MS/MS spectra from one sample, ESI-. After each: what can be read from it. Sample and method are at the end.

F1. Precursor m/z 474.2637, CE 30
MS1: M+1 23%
pic 277.2176 intensité 1000 (C18H29O2-)
ID: Likely the lipid LPE 18:3 (C23H42NO7P, [M-H]-). A better scan would help confirm this. Retention time: 384 s.

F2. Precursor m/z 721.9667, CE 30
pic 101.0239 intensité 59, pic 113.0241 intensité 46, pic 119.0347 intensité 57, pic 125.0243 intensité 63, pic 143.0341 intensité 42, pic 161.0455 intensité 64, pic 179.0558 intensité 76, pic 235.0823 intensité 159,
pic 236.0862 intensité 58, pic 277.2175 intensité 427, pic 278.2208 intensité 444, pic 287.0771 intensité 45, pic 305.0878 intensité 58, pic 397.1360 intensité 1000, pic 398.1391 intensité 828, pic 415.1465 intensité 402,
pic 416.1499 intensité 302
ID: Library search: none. No formula scored well. Low-mass fragments fit 125.0243 C6H5O3-, 101.0239 C4H5O3-. The spectrum may be mixed. Retention time: 376 s.

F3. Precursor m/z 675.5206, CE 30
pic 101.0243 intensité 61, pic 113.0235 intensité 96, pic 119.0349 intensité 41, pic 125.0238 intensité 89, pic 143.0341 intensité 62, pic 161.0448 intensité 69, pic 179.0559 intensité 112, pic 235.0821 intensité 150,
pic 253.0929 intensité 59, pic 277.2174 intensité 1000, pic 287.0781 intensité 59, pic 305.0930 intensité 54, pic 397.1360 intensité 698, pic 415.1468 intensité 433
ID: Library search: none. No formula scored well. Low-mass fragments fit 113.0235 C5H5O3-, 101.0243 C4H5O3-. The spectrum may be mixed. Retention time: 378 s.

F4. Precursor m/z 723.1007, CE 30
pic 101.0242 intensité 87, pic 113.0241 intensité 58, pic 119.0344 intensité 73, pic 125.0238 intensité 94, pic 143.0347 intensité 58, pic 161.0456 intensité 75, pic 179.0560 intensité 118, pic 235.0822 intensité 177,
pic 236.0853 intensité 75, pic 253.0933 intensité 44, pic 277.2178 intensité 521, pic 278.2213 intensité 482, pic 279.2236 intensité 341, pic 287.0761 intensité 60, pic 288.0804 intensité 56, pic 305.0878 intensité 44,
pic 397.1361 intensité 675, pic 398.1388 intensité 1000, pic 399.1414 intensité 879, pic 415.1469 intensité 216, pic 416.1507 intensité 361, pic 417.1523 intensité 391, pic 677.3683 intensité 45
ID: Reads as multiply charged ion. This ion alone may not settle the call. The spectrum may be mixed. Retention time: 376 s.

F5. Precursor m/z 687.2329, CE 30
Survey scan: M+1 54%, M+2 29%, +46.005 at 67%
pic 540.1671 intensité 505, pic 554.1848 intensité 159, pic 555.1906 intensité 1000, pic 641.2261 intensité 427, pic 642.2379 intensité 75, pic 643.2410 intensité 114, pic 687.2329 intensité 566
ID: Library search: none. No formula scored well. Precursor loses CO2 to 643.2410, CH2O2 to 641.2261, C5H8O4 to 555.1906. Retention time: 392 s.

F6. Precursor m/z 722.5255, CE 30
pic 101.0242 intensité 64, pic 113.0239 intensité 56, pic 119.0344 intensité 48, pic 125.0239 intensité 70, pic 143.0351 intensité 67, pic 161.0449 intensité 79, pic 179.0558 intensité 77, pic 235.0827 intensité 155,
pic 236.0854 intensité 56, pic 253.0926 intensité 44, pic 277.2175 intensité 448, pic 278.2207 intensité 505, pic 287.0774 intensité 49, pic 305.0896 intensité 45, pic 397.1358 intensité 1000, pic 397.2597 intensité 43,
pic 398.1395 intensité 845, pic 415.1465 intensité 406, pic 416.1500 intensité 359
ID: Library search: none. No formula scored well. Low-mass fragments fit 113.0239 C5H5O3-, 101.0242 C4H5O3-. The spectrum may be mixed. Retention time: 385 s.

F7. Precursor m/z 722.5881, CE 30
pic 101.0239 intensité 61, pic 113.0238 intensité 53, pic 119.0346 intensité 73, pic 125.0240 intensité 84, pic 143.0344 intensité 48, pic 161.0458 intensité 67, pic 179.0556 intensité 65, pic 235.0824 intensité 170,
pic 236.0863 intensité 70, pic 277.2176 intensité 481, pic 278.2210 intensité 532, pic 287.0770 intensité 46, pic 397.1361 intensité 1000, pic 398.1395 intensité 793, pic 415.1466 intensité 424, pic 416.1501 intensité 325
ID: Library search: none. No formula scored well. Low-mass fragments fit 113.0238 C5H5O3-, 101.0239 C4H5O3-. The spectrum may be mixed. Retention time: 376 s.

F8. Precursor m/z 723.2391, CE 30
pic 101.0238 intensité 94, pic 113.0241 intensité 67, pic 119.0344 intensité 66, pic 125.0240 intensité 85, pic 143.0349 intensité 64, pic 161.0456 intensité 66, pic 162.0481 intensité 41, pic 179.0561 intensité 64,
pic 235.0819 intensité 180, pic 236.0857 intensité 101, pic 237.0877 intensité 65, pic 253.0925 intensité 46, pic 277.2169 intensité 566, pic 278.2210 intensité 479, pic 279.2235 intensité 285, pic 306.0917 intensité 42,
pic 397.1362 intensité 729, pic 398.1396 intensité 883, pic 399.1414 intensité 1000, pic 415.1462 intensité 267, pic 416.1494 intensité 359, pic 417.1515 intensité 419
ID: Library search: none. No formula scored well. Low-mass fragments fit 113.0241 C5H5O3-, 101.0238 C4H5O3-. The spectrum may be mixed. Retention time: 375 s.

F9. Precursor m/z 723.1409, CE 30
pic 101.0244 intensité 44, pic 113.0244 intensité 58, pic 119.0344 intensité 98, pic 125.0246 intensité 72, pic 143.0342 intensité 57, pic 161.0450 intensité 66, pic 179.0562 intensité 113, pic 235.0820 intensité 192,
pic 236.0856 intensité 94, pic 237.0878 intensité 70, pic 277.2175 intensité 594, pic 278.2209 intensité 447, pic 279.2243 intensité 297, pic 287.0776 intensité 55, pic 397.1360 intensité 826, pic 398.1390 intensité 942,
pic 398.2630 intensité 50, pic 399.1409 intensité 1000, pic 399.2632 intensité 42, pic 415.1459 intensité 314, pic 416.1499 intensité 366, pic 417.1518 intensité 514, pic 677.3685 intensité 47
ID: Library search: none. No formula scored well. Low-mass fragments fit 125.0246 C6H5O3-, 113.0244 C5H5O3-. The spectrum may be mixed. Retention time: 376 s.

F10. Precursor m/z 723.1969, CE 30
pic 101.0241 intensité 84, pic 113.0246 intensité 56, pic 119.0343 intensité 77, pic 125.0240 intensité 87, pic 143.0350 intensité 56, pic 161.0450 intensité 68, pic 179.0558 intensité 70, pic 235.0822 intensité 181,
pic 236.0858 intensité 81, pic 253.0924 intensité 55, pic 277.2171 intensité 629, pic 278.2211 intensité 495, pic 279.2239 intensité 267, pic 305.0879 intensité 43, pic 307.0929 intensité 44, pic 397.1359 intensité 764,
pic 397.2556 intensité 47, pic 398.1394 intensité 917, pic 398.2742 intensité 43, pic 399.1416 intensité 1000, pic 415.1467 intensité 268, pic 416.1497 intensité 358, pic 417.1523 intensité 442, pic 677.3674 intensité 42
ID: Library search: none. No formula scored well. Low-mass fragments fit 113.0246 C5H5O3-, 101.0241 C4H5O3-. The spectrum may be mixed. Retention time: 380 s.

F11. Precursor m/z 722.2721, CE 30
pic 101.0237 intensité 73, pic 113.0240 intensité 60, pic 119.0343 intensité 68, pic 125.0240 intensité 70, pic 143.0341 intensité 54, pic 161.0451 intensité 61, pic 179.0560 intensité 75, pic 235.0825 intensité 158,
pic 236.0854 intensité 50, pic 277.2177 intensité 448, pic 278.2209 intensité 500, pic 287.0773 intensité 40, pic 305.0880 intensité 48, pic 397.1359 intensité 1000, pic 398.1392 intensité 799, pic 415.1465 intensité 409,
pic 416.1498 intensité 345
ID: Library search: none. No formula scored well. Low-mass fragments fit 113.0240 C5H5O3-, 101.0237 C4H5O3-. The spectrum may be mixed. Retention time: 375 s.

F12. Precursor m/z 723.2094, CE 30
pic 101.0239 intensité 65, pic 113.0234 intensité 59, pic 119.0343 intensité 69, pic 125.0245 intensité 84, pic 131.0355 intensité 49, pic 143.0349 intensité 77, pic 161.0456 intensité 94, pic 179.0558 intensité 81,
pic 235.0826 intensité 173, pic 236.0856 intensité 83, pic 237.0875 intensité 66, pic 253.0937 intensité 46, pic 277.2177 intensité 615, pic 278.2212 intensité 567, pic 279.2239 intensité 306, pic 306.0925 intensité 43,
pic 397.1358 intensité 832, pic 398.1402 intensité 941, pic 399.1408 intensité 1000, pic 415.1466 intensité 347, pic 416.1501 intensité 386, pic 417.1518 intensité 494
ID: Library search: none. No formula scored well. Low-mass fragments fit 125.0245 C6H5O3-, 101.0239 C4H5O3-. The spectrum may be mixed. Retention time: 377 s.

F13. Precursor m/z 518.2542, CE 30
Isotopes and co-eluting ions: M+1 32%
pic 152.9955 intensité 1000 (C3H6O5P-)
ID: [M-H]- of LPS 18:3, C24H42NO9P. Retention time: 393 s.

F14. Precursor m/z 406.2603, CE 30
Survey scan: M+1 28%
pic 102.0556 intensité 514 (C4H8NO2-), pic 128.0347 intensité 1000 (C5H6NO3-), pic 277.2191 intensité 796
ID: The ion is C23H36NO5-. Class: Carboxylic acids and derivatives. Retention time: 391 s.

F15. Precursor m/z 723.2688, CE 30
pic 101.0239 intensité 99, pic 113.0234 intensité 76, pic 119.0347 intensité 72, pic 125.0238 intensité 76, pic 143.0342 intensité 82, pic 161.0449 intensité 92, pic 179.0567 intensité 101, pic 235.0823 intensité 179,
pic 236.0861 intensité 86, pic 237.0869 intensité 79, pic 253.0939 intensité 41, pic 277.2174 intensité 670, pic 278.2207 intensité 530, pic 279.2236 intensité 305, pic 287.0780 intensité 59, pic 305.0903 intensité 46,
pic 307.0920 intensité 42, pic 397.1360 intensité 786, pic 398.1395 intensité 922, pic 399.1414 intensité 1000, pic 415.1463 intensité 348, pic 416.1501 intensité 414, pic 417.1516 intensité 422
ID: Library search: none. No formula scored well. Low-mass fragments fit 113.0234 C5H5O3-, 101.0239 C4H5O3-. The spectrum may be mixed. Retention time: 377 s.

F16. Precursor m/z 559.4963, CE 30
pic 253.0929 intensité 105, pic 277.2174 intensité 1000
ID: Reads as multiply charged ion. This ion alone may not settle the call. The spectrum may be mixed. Retention time: 389 s.

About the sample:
Organism or sample type: Ipomoea batatas
Acquired on: Shimadzu LCMS-9030
Run details: extract: 80% methanol; material: leaves; method: reversed-phase C18, negative mode, Shimadzu LCMS-9030 qTOF; strain: Bellevue; chromatography: Reversed phase; Shim pack Velox C18 (100 x 2.1 mm, 2.7 um); sample source: leaves Biological Replication
Data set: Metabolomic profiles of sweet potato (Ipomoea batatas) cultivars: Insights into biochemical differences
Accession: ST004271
